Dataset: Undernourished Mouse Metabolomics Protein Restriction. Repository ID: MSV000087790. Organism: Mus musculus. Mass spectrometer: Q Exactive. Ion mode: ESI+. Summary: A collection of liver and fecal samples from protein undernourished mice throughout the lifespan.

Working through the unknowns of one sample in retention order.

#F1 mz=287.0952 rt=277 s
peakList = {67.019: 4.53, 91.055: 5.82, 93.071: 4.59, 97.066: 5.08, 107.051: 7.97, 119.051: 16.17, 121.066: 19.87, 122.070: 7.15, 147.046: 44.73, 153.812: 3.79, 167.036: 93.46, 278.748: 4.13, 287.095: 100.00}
Ion formula probably C16H15O5+. A better scan would help confirm this.

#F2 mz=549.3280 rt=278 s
peakList = {81.071: (11.80, "C6H9+"), 95.087: (14.98, "C7H11+"), 119.087: (12.59, "C9H11+"), 126.024: (83.98, "C2H8NO3S+"), 137.062: 12.96, 143.087: 13.40, 157.103: (23.06, "C9H17S+"), 159.119: 17.13, 169.104: (14.11, "C10H17S+"), 171.119: 12.36, 183.119: 11.65, 197.136: (16.33, "C12H21S+"), 199.150: 12.66, 208.066: 12.88, 209.135: 28.86, 211.150: 11.82, 223.151: 11.90, 225.166: 15.72, 227.147: (25.05, "C13H23OS+"), 235.151: 17.31, 317.230: (26.17, "C17H33O5+"), 335.241: 67.14, 353.251: 12.85, 460.257: (100.00, "C26H38NO4S+ (loss of H11NO4)"), 478.268: (96.58, "C26H40NO5S+ (loss of H9NO3)"), 496.278: (75.88, "C26H42NO6S+ (loss of 2 H2O + NH3)"), 514.291: 26.76, 532.301: 11.78}
Likely formula C26H45NO8S ([M+NH4]+, ion C26H49N2O8S+).
Candidates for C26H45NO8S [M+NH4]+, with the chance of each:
CC(CCC(=O)NCCS(=O)(=O)O)C1CCC2(O)C3C(O)CC4CC(O)CC(O)C4(C)C3CCC12C (7%)
CC(CCC(=O)NCCS(=O)(=O)O)C1CCC2C3C(O)CC4C(O)C(O)CCC4(C)C3CC(O)C12C (4%)
not listed (89%)

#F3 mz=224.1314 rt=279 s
peakList = {53.039: (4.29, "C4H5+"), 57.034: (2.59, "C3H5O+"), 58.066: (15.97, "C3H8N+"), 59.050: (11.55, "C3H7O+"), 60.082: (9.08, "C3H10N+"), 73.066: (45.36, "C4H9O+"), 79.055: (19.12, "C6H7+"), 91.055: (17.05, "C7H7+"), 93.071: (64.01, "C7H9+"), 95.050: (3.18, "C6H7O+"), 105.046: 3.25, 113.965: 6.45, 117.092: (3.12, "C6H13O2+"), 119.051: (10.32, "C8H7O+"), 121.066: (25.90, "C8H9O+"), 131.108: (9.89, "C7H15O2+ (loss of C5H3NO)"), 141.961: 3.70, 155.977: 4.10, 159.971: 3.81, 165.057: (37.96, "C9H9O3+ (loss of C3H9N)"), 200.975: 3.32, 207.161: 3.99, 224.131: (100.00, "C12H18NO3+ precursor")}
Ion formula probably C12H18NO3+. A better scan would help confirm this.

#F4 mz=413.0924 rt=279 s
peakList = {71.014: (4.41, "C3H3O2+"), 97.030: (58.25, "C5H5O2+"), 107.051: (52.10, "C7H7O+"), 113.025: (9.52, "C5H5O3+"), 125.025: (100.00, "C6H5O3+"), 127.040: (5.58, "C6H7O3+"), 139.041: (11.55, "C7H7O3+"), 149.025: (10.77, "C8H5O3+"), 153.020: (28.49, "C7H5O4+"), 165.020: (30.76, "C8H5O4+"), 183.032: 6.88, 215.073: (14.03, "C13H11O3+"), 242.060: 7.43, 243.068: (12.54, "C14H11O4+"), 271.064: (36.06, "C15H11O5+"), 277.039: 20.20, 287.108: 8.29, 289.074: (13.06, "C15H13O6+"), 367.084: (9.22, "C20H15O7+ (loss of CH2O2)"), 395.083: 18.31, 413.092: (80.81, "C21H17O9+ precursor")}
Ion formula probably C21H17O9+. A better scan would help confirm this.

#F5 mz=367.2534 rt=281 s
peakList = {81.071: (20.86, "C6H9+"), 91.055: (13.92, "C7H7+"), 93.071: (16.25, "C7H9+"), 95.087: (15.34, "C7H11+"), 105.071: (27.69, "C8H9+"), 107.087: (26.29, "C8H11+"), 109.066: (9.57, "C7H9O+"), 117.072: (10.35, "C9H9+"), 119.087: (8.58, "C9H11+"), 131.087: (21.69, "C10H11+"), 133.103: (9.85, "C10H13+"), 137.062: (11.25, "C8H9O2+"), 143.087: (21.97, "C11H11+"), 145.103: (15.25, "C11H13+"), 147.119: (10.35, "C11H15+"), 159.119: 20.78, 161.134: (9.50, "C12H17+"), 171.119: 13.48, 185.135: 9.30, 211.152: 12.32, 213.167: 23.61, 225.165: 10.06, 253.199: 100.00, 271.209: (19.10, "C19H27O+ (loss of C2H8O4)"), 295.210: 36.72, 313.220: (60.21, "C21H29O2+ (loss of 3 H2O)"), 331.229: (42.33, "C21H31O3+ (loss of 2 H2O)"), 367.253: 15.99}
Likely formula C21H34O5 ([M+H]+, ion C21H35O5+).
Candidates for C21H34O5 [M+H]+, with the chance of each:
Cortolone, CC12CCC(O)CC1CCC1C2C(=O)CC2(C)C1CCC2(O)C(O)CO (8%)
CC(=O)C1(O)C(O)CC2C3CC(O)C4CC(O)CCC4(C)C3CCC21C (in silico) (5%)
not listed (87%)

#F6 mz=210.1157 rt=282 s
peakList = {95.087: (10.29, "C7H11+"), 96.082: (9.61, "C6H10N+"), 110.062: (5.70, "C6H8NO+"), 122.098: (4.27, "C8H12N+ (loss of C3H4O3)"), 123.082: (11.26, "C8H11O+ (loss of C3H5NO2)"), 124.077: (100.00, "C7H10NO+ (loss of C4H6O2)"), 140.109: (4.12, "C8H14NO+ (loss of C3H2O2)"), 164.109: 15.12, 165.093: 8.84, 167.097: 4.97, 192.105: 12.78, 210.115: 44.02}
Ion formula probably C11H16NO3+. A better scan would help confirm this.

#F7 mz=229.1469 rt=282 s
peakList = {55.019: (6.79, "C3H3O+"), 55.055: (7.01, "C4H7+"), 67.055: (18.31, "C5H7+"), 69.071: (8.97, "C5H9+"), 79.055: (13.17, "C6H7+"), 81.071: (45.48, "C6H9+"), 83.050: (5.16, "C5H7O+"), 83.087: (5.27, "C6H11+"), 85.066: (4.13, "C5H9O+"), 91.055: (22.03, "C7H7+"), 93.071: (7.51, "C7H9+"), 95.087: (9.23, "C7H11+"), 97.066: (8.47, "C6H9O+"), 105.071: (24.90, "C8H9+"), 107.087: (8.40, "C8H11+"), 109.066: (12.08, "C7H9O+"), 119.087: (27.54, "C9H11+"), 121.103: (15.17, "C9H13+"), 123.118: (22.72, "C9H15+"), 129.072: (7.82, "C10H9+"), 133.103: (7.59, "C10H13+ (loss of C2H8O4)"), 147.119: (72.95, "C11H15+ (loss of CH6O4)"), 149.098: 5.31, 157.103: (13.61, "C12H13+ (loss of H8O4)"), 165.130: 36.43, 175.114: 22.02, 193.125: 10.10, 229.146: 100.00}
Tentatively the lipid FA 12:2;O2 (C12H20O4, [M+H]+). A better scan would help confirm this.

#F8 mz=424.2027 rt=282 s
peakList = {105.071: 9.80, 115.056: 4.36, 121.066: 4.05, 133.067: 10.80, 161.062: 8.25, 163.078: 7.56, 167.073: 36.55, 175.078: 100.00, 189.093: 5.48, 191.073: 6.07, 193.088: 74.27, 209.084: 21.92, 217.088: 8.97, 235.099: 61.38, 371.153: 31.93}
Formula candidates: C26H31ClNO2+ 0.11. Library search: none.
